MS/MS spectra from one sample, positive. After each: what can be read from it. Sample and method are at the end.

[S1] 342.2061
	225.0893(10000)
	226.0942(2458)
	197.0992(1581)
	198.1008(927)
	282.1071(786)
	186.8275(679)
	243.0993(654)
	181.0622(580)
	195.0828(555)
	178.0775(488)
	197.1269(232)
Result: Best ion formula, uncertain: C21H28NO3+. This scan alone may not settle the call. RT = 218 s

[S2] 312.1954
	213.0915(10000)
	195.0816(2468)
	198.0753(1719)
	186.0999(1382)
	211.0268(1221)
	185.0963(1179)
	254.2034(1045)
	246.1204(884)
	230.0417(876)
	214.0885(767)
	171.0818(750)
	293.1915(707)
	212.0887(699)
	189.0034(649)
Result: Best ion formula, uncertain: C20H26NO2+. Estimated probability 0.89. RT = 236 s.
Assigned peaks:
  m/z 185.0963 C13H13O+ (C7H13NO lost)
  m/z 213.0915 C14H13O2+ (C6H13N lost)
  m/z 254.2034 C19H26+•

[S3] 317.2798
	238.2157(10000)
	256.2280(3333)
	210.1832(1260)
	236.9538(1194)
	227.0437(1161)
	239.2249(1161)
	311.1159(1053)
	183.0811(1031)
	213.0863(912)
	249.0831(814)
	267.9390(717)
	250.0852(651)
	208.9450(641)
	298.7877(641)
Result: Tentative formulas, best first: C17H37N2O3+, score 0.12. RT = 258 s

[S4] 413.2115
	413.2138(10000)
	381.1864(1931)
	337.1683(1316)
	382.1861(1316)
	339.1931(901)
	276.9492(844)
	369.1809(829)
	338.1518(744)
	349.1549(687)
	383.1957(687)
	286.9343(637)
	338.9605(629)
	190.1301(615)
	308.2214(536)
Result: Composition C15H30N6NaO6+; not identified further. Another ion of the same compound would help confirm this. RT = 266 s

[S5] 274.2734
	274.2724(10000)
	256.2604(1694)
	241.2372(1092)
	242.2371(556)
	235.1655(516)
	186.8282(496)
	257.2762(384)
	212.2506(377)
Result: Best ion formula, uncertain: C16H36NO2+. RT = 322 s

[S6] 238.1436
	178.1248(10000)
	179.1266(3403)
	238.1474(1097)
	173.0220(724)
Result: Best ion formula, uncertain: C13H20NO3+. Much of the strong signal is not assigned to this ion. RT = 293 s

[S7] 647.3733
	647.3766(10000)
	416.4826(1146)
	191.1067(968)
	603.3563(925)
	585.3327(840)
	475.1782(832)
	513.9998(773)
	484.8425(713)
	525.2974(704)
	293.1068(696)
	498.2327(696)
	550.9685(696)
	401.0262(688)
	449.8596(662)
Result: Best ion formula, uncertain: C34H56NaO10+. This scan alone may not settle the call. RT = 277 s

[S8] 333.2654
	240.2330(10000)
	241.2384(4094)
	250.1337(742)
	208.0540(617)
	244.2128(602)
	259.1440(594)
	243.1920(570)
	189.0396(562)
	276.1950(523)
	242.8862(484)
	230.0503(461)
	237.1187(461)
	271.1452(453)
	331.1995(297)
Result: Tentative formulas, best first: C19H33N4O+, score 0.08. RT = 324 s

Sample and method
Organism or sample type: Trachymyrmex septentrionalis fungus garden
Instrument: maXis
Sample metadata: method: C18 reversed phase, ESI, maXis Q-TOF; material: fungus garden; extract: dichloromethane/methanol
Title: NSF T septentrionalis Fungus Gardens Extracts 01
